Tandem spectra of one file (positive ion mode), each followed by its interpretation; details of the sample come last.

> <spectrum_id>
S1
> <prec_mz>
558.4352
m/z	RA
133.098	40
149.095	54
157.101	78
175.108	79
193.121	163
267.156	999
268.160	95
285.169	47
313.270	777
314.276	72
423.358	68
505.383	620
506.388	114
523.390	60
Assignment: Best ion formula, uncertain: C31H60NO7+. tR 774 s.

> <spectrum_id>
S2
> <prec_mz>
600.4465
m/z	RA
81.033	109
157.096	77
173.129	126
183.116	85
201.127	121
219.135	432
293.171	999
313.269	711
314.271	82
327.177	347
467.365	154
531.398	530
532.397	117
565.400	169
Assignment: Best ion formula, uncertain: C40H58NO3+. Another ion of the same compound would help confirm this. tR 785 s.

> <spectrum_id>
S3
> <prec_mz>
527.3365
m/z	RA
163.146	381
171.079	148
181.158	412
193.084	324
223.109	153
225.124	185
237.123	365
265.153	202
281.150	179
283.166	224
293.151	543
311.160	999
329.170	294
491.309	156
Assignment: Tentative formulas, best first: C27H47N2O8+ (score 0.10, explains 100%). tR 789 s.

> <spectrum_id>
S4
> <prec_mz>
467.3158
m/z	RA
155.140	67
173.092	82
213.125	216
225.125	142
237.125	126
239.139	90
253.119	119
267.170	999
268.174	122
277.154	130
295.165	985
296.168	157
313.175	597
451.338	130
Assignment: Tentative formulas, best first: C25H43N2O6+ (score 0.10, explains 87%). tR 808 s.

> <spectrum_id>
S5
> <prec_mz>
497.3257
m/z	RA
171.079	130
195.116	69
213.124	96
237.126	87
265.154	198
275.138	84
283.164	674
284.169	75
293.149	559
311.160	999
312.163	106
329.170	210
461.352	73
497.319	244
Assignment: Tentative formulas, best first: C26H45N2O7+ (score 0.15, explains 89%). tR 810 s.

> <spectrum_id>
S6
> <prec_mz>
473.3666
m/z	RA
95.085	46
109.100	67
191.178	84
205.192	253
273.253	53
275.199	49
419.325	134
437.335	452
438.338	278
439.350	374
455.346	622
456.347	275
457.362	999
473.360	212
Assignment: Best ion formula, uncertain: C30H49O4+. Another ion of the same compound would help confirm this. Much of the strong signal is not assigned to this ion. tR 814 s.

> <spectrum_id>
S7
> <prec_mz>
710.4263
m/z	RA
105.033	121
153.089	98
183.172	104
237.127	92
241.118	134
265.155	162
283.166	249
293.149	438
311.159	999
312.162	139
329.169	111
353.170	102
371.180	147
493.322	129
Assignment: Tentative formulas, best first: C34H65NO12P+ (score 0.19, explains 100%); C41H60NO9+ (score 0.09, explains 100%). tR 815 s.

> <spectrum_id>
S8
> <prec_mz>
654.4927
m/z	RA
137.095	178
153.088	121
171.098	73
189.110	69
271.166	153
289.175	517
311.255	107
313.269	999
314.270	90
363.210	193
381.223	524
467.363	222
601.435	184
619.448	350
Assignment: The ion is C37H68NO8+. Much of the strong signal is not assigned to this ion. tR 817 s.

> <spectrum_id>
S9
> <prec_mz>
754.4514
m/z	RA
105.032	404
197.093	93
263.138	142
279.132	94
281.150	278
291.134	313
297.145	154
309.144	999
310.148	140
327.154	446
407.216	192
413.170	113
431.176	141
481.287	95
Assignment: Tentative formulas, best first: C43H64NO10+ (score 0.09, explains 100%). tR 823 s.

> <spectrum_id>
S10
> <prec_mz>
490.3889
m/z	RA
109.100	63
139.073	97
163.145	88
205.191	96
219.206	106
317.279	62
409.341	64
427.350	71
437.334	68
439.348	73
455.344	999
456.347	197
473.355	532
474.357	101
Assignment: Best ion formula, uncertain: C30H52NO4+. This scan alone may not settle the call. tR 844 s.

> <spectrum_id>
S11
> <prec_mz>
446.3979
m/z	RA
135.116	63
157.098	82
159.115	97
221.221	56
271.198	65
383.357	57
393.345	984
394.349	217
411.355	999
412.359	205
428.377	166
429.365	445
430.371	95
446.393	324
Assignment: Best ion formula, uncertain: C29H52NO2+. Another ion of the same compound would help confirm this. tR 848 s.

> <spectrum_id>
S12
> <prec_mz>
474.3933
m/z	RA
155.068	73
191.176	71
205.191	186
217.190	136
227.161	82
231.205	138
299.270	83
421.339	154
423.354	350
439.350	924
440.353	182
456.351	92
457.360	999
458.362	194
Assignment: Best ion formula, uncertain: C30H52NO3+. Another ion of the same compound would help confirm this. tR 849 s.

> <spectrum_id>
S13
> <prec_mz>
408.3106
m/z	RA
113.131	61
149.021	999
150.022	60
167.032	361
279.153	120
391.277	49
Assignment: Ion C24H42NO4+, likely [M+NH4]+ of C24H38O4; structure open. Much of the strong signal is not assigned to this ion. tR 861 s.

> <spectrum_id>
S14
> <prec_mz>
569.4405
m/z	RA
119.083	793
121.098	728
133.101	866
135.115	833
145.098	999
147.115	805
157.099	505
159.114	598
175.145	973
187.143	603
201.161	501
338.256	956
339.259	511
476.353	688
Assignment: Best ion formula, uncertain: C40H57O2+. Much of the strong signal is not assigned to this ion. tR 870 s.

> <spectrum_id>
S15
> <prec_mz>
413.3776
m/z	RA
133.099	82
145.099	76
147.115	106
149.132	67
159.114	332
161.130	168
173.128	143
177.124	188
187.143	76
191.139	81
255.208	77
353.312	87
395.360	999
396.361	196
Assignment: Tentative formulas, best first: C24H49N2O3+ (score 0.10, explains 86%). tR 870 s.

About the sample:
Sample origin: Euphorbia cyparissias
Mass spectrometer: Maxis II q-TOF
Study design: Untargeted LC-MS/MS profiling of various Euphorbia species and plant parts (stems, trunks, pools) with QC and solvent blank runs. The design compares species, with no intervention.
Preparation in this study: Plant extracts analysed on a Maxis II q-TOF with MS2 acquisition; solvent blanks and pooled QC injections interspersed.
Study: Various plant parts
MassIVE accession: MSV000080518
